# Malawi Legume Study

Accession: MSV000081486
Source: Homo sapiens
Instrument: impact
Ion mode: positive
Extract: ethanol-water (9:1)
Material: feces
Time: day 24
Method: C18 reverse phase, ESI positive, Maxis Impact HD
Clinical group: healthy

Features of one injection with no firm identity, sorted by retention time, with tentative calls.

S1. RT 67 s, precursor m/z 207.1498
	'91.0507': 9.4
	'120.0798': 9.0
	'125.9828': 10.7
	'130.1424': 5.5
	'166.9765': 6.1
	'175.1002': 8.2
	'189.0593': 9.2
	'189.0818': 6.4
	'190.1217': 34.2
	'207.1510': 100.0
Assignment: Likely formula C12H18N2O ([M+H]+, ion C12H19N2O+).

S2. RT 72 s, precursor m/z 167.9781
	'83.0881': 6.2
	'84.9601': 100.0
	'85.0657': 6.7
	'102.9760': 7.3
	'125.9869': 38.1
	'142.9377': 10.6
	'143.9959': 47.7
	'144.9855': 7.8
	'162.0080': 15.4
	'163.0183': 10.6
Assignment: Likely inorganic or metal-containing ion. A better scan would help confirm this.

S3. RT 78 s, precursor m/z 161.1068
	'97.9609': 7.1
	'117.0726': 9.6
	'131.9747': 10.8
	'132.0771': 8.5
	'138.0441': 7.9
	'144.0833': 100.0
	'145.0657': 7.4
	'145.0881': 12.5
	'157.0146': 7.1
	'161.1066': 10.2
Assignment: Ion formula probably C10H13N2+. A better scan would help confirm this.

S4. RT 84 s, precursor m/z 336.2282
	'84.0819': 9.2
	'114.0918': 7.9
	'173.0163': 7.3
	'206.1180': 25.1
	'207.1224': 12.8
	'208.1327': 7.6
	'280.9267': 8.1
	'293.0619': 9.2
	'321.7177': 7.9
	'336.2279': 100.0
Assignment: The ion is C18H30N3O3+. A better scan would help confirm this.

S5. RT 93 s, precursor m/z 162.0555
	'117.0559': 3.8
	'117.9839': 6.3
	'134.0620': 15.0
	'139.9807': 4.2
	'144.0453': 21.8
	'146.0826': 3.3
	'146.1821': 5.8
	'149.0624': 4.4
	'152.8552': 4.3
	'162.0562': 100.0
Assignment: Ion formula probably C9H8NO2+. May be an in-source fragment.

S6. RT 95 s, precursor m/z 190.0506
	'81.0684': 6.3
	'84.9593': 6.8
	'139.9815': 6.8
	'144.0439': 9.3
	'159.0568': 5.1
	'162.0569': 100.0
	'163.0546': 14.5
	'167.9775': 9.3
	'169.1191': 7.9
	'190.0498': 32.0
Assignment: The ion is C10H8NO3+. A better scan would help confirm this.

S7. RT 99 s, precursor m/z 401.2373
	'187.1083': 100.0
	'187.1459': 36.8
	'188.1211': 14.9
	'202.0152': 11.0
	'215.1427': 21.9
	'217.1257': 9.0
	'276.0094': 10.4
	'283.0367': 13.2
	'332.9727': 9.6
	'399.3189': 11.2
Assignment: Ion formula probably C18H33N4O6+. A better scan would help confirm this.
Fragment ions: 215.1427: C15H19O+ | 187.1083: C8H15N2O3+

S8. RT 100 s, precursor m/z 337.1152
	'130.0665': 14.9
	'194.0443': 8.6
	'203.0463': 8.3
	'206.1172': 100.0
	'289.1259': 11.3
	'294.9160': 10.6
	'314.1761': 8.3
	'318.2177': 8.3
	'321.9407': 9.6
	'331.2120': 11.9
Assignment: Fragments with one fitting formula: 130.0665 C9H8N+. Candidate ion formulas, none certain: C14H17N4O6+, score 0.10.

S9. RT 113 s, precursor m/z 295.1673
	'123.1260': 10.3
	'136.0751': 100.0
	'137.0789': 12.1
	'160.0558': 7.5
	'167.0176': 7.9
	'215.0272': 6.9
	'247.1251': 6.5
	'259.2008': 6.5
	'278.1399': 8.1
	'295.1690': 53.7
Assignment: Candidate ion formulas, none certain: C12H27N2O4S+, score 0.25; C15H23N2O4+, score 0.17. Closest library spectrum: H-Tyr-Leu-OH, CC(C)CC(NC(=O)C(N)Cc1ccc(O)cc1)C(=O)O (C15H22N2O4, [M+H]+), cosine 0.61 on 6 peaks; too weak to name it.

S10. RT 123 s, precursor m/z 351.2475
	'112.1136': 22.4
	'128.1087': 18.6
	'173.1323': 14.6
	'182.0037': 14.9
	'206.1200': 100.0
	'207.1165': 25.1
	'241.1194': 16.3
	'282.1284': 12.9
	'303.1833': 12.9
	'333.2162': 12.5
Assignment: Fragments with one fitting formula: 173.1323 C13H17+.

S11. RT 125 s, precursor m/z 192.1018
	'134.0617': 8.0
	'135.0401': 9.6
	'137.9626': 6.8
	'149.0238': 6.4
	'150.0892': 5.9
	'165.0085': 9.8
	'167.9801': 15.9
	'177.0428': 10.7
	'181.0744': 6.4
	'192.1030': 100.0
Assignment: The ion is C11H14NO2+. A better scan would help confirm this.

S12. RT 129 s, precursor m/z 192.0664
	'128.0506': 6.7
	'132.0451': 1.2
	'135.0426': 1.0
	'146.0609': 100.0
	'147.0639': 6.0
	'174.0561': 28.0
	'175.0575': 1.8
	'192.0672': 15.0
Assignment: [M+H]+ of C10H9NO3, probably (2-oxo-2,3-dihydro-1H-indol-3-yl)acetic acid, O=C(O)CC1C(O)=Nc2ccccc21.
Fragment ions: 192.0672: C10H10NO3+ (precursor) | 174.0561: C10H8NO2+ loss of H2O | 146.0609: C9H8NO+ loss of CH2O2 | 128.0506: C9H6N+ loss of CH2O2 + H2O
Possible structures for C10H9NO3 [M+H]+ (probability): 78% (2-oxo-2,3-dihydro-1H-indol-3-yl)acetic acid, O=C(O)CC1C(O)=Nc2ccccc21 | 3% 4-hydroxy-1,2-dihydroquinoline-2-carboxylic acid, O=C(O)C1C=C(O)c2ccccc2N1 | 19% other

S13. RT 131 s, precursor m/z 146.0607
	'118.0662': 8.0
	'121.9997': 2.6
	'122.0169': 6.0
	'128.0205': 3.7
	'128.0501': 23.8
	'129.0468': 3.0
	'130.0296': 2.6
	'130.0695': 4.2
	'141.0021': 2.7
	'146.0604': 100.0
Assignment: The ion is C9H8NO+. A better scan would help confirm this.
Fragment ions: 146.0604: C9H8NO+ (precursor) | 128.0501: C9H6N+ loss of H2O | 118.0662: C8H8N+ loss of CO

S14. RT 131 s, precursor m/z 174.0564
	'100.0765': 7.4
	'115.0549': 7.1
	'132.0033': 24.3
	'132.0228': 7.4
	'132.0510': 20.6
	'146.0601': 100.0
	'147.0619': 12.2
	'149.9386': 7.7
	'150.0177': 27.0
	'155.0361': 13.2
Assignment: Ion formula probably C10H8NO2+. A better scan would help confirm this.
Fragment ions: 146.0601: C9H8NO+ loss of CO | 115.0549: C9H7+ loss of CHNO2

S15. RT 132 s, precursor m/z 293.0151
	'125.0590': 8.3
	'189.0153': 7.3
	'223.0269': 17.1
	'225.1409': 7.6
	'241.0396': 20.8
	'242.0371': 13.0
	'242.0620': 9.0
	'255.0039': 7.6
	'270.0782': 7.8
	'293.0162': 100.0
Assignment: Ion formula probably C9H10N4NaO2S2+. A better scan would help confirm this.

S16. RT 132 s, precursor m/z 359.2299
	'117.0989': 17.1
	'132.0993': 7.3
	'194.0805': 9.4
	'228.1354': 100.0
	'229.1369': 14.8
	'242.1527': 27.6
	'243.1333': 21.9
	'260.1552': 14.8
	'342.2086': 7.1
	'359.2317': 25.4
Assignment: Ion formula probably C16H31N4O5+.
Fragment ions: 359.2317: C16H31N4O5+ (precursor) | 243.1333: C11H19N2O4+ | 228.1354: C10H18N3O3+ | 194.0805: C10H12NO3+
Possible structures for C16H30N4O5 [M+H]+ (probability): 19% Val-Gln-Ile, CCC(C)C(NC(=O)C(CCC(N)=O)NC(=O)C(N)C(C)C)C(=O)O | 11% Val-Gln-Leu, CC(C)CC(NC(=O)C(CCC(N)=O)NC(=O)C(N)C(C)C)C(=O)O | 70% other

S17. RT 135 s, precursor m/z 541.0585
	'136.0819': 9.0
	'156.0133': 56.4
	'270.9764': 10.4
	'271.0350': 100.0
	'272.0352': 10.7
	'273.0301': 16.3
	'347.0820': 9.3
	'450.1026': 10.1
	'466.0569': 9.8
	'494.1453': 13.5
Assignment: Possibly a dimer of the ion at 271.0350.

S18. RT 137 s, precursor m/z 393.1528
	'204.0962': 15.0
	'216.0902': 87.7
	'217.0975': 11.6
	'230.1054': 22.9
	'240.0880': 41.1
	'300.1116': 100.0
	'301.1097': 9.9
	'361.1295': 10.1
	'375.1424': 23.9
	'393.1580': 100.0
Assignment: Neutral losses: H2O to 375.1424.

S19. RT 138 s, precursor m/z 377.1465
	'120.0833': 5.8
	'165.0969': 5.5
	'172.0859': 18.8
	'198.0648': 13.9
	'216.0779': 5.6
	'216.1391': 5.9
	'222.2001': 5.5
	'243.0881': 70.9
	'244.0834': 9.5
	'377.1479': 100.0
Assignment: Tentatively Riboflavin, Cc1cc2nc3c(=O)[nH]c(=O)nc-3n(CC(O)C(O)C(O)CO)c2cc1C (C17H20N4O6, [M+H]+).
Fragment ions: 377.1479: C17H21N4O6+ (precursor) | 244.0834: C10H14NO6+ | 216.1391: C14H18NO+ | 216.0779: C11H10N3O2+ | 198.0648: C11H8N3O+ | 172.0859: C10H10N3+
Possible structures for C17H20N4O6 [M+H]+ (probability): 58% Riboflavin, Cc1cc2nc3c(=O)[nH]c(=O)nc-3n(CC(O)C(O)C(O)CO)c2cc1C | 11% Cc1ccc2c(nc3c(=O)[nH]c(=O)nc-3n2CC(O)C(O)C(O)CO)c1C | 3% Cc1cc2nc3c(=O)n(O)c(=O)nc-3n(CC(O)C(O)CCO)c2cc1C (in silico) | 28% other

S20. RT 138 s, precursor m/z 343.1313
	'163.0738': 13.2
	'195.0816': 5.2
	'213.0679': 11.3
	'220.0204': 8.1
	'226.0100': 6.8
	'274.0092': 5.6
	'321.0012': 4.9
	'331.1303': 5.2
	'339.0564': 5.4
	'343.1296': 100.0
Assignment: Ion formula probably C18H19N2O5+. A better scan would help confirm this.

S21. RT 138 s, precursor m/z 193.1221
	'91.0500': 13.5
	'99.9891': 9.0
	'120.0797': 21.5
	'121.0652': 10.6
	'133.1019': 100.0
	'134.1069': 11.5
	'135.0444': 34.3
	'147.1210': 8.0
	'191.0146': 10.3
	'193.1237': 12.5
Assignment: Neutral losses: C2H4O2 to 133.1019. Fragments with one fitting formula: 133.1019 C10H13+. Candidate ion formulas, none certain: C12H17O2+, score 0.24.

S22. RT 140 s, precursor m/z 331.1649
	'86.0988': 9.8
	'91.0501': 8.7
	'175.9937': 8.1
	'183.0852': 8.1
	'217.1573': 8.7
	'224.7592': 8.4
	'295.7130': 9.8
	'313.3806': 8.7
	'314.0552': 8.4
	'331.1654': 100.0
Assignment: Ion formula probably C18H23N2O4+. A better scan would help confirm this.

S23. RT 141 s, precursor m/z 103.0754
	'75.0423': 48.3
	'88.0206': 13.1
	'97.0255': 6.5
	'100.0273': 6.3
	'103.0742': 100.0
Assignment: Ion formula probably C5H11O2+. A better scan would help confirm this.

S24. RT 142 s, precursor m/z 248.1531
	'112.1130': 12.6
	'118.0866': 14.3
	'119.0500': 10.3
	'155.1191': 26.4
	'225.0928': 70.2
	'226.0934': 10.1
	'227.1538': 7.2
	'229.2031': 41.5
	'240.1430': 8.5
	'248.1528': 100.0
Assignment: Fragments with one fitting formula: 155.1191 C8H15N2O+, 112.1130 C7H14N+.

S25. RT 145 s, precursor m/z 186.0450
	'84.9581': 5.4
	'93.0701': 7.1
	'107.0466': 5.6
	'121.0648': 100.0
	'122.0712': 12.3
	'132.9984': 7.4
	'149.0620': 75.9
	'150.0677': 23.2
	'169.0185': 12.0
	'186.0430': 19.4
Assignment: Neutral losses: NH3 to 169.0185.

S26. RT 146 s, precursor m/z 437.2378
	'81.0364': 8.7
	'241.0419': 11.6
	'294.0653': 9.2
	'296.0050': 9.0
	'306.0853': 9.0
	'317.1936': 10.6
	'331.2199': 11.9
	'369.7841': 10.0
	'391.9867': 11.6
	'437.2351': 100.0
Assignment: Ion formula probably C18H38NaO10+. This ion alone may not settle the call.

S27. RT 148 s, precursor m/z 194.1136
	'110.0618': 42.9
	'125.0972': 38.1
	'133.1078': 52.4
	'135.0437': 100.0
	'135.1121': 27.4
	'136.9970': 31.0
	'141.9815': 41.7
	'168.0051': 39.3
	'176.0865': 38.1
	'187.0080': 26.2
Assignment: Fragments with one fitting formula: 135.1121 C5H15N2O2+.

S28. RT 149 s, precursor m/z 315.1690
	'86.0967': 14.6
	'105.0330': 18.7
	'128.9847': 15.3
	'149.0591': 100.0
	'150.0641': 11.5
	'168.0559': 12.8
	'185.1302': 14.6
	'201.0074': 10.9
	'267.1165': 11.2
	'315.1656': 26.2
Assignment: Likely formula C18H22N2O3 ([M+H]+, ion C18H23N2O3+). A better scan would help confirm this.
Fragment ions: 149.0591: C9H9O2+ | 105.0330: C7H5O+ | 86.0967: C5H12N+

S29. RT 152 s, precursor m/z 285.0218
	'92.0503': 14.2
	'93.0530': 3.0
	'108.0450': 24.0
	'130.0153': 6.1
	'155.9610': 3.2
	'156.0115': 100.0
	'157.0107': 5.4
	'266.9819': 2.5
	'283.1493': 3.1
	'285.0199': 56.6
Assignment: [M+H]+ of C10H9ClN4O2S, probably Sulfachloropyridazine, Nc1ccc(S(=O)(=O)Nc2ccc(Cl)nn2)cc1.
Fragment ions: 285.0199: C10H10ClN4O2S+ (precursor) | 156.0115: C6H6NO2S+ | 108.0450: C6H6NO+ | 92.0503: C6H6N+
Possible structures for C10H9ClN4O2S [M+H]+ (probability): 88% Sulfachloropyridazine, Nc1ccc(S(=O)(=O)Nc2ccc(Cl)nn2)cc1 | 4% Sulfaclozine, Nc1ccc(S(=O)(=O)Nc2cncc(Cl)n2)cc1 | 8% other

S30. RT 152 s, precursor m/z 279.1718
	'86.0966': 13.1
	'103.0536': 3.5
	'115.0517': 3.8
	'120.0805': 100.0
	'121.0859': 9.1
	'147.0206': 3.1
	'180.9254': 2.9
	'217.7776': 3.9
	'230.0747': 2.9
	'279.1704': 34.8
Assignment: Likely formula C15H22N2O3 ([M+H]+, ion C15H23N2O3+). A better scan would help confirm this.
Fragment ions: 279.1704: C15H23N2O3+ (precursor) | 120.0805: C8H10N+ | 86.0966: C5H12N+

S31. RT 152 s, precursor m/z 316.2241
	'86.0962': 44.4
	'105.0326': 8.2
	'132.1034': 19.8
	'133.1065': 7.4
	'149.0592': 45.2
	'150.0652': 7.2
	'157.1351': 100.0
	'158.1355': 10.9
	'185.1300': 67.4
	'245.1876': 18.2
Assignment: Likely formula C15H29N3O4 ([M+H]+, ion C15H30N3O4+). A better scan would help confirm this.
Fragment ions: 245.1876: C12H25N2O3+ loss of C3H5NO | 185.1300: C9H17N2O2+ | 149.0592: C9H9O2+ | 105.0326: C7H5O+ | 86.0962: C5H12N+
Possible structures for C15H29N3O4 [M+H]+ (probability): 10% Ala-Leu-Leu, CC(C)CC(NC(=O)C(CC(C)C)NC(=O)C(C)N)C(=O)O | 4% Ala-Leu-Ile, CCC(C)C(NC(=O)C(CC(C)C)NC(=O)C(C)N)C(=O)O | 3% Ala-Ile-Ile, CCC(C)C(NC(=O)C(NC(=O)C(C)N)C(C)CC)C(=O)O | 3% Ala-Ile-Leu, CCC(C)C(NC(=O)C(C)N)C(=O)NC(CC(C)C)C(=O)O | 80% other

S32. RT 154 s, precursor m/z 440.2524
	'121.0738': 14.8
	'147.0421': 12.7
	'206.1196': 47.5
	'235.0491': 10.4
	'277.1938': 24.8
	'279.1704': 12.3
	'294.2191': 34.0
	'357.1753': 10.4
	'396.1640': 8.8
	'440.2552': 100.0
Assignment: The ion is C25H34N3O4+. A better scan would help confirm this.

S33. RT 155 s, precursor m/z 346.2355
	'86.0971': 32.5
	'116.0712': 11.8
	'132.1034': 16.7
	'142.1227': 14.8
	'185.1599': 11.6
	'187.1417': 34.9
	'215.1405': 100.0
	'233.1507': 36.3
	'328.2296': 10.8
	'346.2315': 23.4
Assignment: Likely formula C16H31N3O5 ([M+H]+, ion C16H32N3O5+). A better scan would help confirm this.
Fragment ions: 346.2315: C16H32N3O5+ (precursor) | 233.1507: C10H21N2O4+ | 215.1405: C10H19N2O3+ | 142.1227: C8H16NO+ | 116.0712: C5H10NO2+ | 86.0971: C5H12N+

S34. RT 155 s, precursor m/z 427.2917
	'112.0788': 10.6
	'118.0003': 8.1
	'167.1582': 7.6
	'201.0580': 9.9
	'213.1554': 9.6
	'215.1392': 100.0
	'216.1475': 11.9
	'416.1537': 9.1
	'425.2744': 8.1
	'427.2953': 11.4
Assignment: Ion formula probably C21H39N4O5+.
Fragment ions: 427.2953: C21H39N4O5+ (precursor) | 215.1392: C10H19N2O3+
Possible structures for C21H38N4O5 [M+H]+ (probability): 38% CC(C)CC(NC(=O)C(N)C(C)C)C(=O)N1CCCC1C(=O)NC(C(=O)O)C(C)C | 62% other
